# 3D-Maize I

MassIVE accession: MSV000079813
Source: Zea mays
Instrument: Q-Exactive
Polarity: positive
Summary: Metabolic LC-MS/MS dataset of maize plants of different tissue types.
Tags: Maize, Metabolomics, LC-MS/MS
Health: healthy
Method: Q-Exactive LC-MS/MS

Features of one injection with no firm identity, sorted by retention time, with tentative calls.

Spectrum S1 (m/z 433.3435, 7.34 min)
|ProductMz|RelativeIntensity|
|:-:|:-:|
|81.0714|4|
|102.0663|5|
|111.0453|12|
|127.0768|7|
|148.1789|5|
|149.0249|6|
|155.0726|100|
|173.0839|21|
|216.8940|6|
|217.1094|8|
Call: Ranked ion formulas (unconfirmed): C26H45N2O3+ (50% of fragment height).

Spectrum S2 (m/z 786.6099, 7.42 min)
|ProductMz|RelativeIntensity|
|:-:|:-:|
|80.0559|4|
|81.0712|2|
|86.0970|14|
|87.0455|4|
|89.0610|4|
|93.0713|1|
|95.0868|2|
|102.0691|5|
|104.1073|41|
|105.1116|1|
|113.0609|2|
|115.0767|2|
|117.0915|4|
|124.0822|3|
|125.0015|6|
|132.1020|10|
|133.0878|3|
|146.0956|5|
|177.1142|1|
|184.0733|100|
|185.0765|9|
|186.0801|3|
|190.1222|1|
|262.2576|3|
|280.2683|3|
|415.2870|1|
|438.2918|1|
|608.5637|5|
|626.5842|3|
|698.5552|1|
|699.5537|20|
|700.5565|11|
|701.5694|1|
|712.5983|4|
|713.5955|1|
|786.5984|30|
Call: By mass alone: 104.1073 C5H14NO+, 86.0970 C5H12N+. Often a marker: 104.1073 (choline); isomers are possible.

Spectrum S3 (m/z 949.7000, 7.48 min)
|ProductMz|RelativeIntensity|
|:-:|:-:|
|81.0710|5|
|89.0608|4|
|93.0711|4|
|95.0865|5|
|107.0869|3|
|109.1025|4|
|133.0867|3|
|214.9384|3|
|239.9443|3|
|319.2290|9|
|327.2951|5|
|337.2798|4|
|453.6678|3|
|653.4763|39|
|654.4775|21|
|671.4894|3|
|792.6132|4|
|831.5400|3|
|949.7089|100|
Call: By mass alone: 133.0867 C6H13O3+, 95.0865 C7H11+, 89.0608 C4H9O2+, 81.0710 C6H9+.

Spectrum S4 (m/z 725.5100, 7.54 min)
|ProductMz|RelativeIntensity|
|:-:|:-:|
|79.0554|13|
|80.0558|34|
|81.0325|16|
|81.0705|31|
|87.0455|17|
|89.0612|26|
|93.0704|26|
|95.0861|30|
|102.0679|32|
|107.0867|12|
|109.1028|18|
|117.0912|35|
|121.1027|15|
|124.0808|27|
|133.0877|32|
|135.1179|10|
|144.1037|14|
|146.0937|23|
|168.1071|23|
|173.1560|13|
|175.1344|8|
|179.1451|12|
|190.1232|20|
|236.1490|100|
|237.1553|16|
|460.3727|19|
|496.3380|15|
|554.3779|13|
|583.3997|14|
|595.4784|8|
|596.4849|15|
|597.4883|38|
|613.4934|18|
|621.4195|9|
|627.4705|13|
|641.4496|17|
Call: Ion formula probably C41H74O8P+.

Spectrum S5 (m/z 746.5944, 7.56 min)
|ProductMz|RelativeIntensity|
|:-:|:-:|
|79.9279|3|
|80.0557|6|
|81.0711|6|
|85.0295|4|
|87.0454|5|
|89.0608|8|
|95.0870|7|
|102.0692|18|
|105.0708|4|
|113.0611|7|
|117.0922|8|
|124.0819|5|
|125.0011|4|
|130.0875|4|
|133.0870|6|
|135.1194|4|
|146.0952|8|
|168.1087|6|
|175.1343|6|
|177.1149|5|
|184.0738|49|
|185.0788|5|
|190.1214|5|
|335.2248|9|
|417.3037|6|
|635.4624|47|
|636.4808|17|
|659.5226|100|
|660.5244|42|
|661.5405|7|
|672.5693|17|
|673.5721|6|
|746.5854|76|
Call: By mass alone: 133.0870 C6H13O3+, 89.0608 C4H9O2+.

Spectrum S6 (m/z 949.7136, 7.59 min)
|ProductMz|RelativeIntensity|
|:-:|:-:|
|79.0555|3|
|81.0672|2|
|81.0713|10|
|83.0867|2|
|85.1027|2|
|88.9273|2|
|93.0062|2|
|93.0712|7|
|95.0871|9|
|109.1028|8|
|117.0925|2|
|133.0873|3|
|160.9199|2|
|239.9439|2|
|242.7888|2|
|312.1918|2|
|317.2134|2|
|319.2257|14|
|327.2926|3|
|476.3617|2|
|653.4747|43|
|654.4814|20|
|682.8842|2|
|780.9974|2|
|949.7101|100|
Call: Ion formula probably C57H98NaO9+.
Annotated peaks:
83.0867 C6H11+
317.2134 C20H29O3+
319.2257 C18H32NaO3+
653.4747 C39H66NaO6+
654.4814 C39H67NaO6+•
949.7101 C57H98NaO9+ (precursor)

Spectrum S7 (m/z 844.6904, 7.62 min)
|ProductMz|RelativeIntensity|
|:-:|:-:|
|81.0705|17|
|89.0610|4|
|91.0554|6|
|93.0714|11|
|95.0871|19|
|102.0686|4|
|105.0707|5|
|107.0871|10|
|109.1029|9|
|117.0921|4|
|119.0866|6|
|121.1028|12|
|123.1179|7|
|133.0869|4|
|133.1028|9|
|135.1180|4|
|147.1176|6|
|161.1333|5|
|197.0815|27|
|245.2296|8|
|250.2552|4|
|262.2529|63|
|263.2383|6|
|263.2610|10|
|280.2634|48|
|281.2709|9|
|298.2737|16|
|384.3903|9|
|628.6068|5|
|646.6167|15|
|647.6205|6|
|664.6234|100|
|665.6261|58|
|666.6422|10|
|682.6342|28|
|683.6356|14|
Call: A weak lead: HexCer 42:1;O4, C48H93NO10, [M+H]+.
Annotated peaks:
81.0705 C6H9+
91.0554 C7H7+
105.0707 C8H9+
119.0866 C9H11+
123.1179 C9H15+
135.1180 C10H15+
147.1176 C11H15+
161.1333 C12H17+
197.0815 C10H13O4+
262.2529 C18H32N+
263.2383 C18H31O+
280.2634 C18H34NO+
298.2737 C18H36NO2+
646.6167 C42H80NO3+
664.6234 C42H82NO4+
665.6261 C46H81O2+
666.6422 C42H84NO4+
682.6342 C42H84NO5+

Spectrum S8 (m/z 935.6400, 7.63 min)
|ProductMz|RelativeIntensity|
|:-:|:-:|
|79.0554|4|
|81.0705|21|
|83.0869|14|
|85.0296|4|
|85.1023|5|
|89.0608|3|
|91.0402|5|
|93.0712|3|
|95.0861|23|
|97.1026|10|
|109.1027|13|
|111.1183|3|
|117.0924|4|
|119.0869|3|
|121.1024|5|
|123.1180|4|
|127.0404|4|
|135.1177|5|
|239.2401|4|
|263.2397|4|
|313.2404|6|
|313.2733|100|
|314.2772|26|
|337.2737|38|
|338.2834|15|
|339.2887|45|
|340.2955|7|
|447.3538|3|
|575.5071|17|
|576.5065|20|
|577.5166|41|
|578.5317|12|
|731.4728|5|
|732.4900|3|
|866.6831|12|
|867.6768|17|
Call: By mass alone: 95.0861 C7H11+, 85.1023 C6H13+, 81.0705 C6H9+.

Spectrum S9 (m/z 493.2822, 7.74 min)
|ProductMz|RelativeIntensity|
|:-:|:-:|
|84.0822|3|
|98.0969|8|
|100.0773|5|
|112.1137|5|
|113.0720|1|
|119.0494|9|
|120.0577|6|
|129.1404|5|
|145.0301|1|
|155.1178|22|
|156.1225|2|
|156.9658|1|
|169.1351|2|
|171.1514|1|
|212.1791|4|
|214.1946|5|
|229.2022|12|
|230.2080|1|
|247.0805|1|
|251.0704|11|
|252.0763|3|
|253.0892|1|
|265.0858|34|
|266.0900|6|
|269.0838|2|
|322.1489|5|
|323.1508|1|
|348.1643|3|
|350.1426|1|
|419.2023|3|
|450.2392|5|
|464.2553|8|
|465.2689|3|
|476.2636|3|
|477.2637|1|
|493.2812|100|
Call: [M+H]+ of C28H36N4O4; a weak lead is O=C1C2c3cc(ccc3OC2c2ccc(O)cc2)C2CC(O)=NCCCN1CCCCNCCCN2 or something close to it. Class: 2-arylbenzofuran flavonoids.
Annotated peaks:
98.0969 C6H12N+
113.0720 C5H9N2O+
119.0494 C8H7O+
120.0577 C8H8O+•
155.1178 C8H15N2O+
229.2022 C11H25N4O+
251.0704 C16H11O3+
265.0858 C17H13O3+
269.0838 C17H9N4+
450.2392 C26H32N3O4+
464.2553 C27H34N3O4+
493.2812 C28H37N4O4+ (precursor)
Candidates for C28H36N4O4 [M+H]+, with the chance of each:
35% O=C1C2c3cc(ccc3OC2c2ccc(O)cc2)C2CC(O)=NCCCN1CCCCNCCCN2
12% O=C1CC2NCCCNCCCCN(CCCN1)C(=O)C=Cc1ccc(O)c(c1)Oc1ccc2cc1
11% O=C1CC2NCCCNCCCCN(CCCN1)C(=O)C1c3c(cccc32)OC1c1ccc(O)cc1
6% O=C1CC2NCCCCNCCCN(CCCN1)C(=O)C1c3cc2ccc3OC1c1ccc(O)cc1
36% other

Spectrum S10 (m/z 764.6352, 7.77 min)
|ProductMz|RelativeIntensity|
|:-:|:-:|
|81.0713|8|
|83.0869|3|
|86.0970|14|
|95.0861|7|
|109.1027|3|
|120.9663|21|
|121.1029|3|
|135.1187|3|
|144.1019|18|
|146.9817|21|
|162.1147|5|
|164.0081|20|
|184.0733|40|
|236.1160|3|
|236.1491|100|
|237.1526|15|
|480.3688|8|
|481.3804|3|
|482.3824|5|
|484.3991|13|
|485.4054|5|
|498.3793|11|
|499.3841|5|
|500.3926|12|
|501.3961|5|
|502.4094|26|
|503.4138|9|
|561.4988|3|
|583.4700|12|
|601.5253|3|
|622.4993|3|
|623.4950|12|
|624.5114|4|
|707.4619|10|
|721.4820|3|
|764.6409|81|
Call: By mass alone: 95.0861 C7H11+, 86.0970 C5H12N+.

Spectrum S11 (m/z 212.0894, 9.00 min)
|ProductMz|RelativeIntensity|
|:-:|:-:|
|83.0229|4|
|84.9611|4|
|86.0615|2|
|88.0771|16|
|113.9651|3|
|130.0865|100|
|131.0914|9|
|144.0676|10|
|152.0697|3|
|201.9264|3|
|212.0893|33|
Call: C8H15NNaO4+; most likely C8H15NO4 as [M+Na]+. No structure assigned. Class: Carboxylic acids and derivatives. A better scan would help confirm this.
Annotated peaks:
130.0865 C6H12NO2+
212.0893 C8H15NNaO4+ (precursor)
Candidates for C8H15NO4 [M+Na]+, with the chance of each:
10% CC(=O)OCCN(CCO)C(C)=O (in silico)
5% 2-(2-acetyloxyethylamino)ethyl acetate, CC(=O)OCCNCCOC(C)=O
85% other
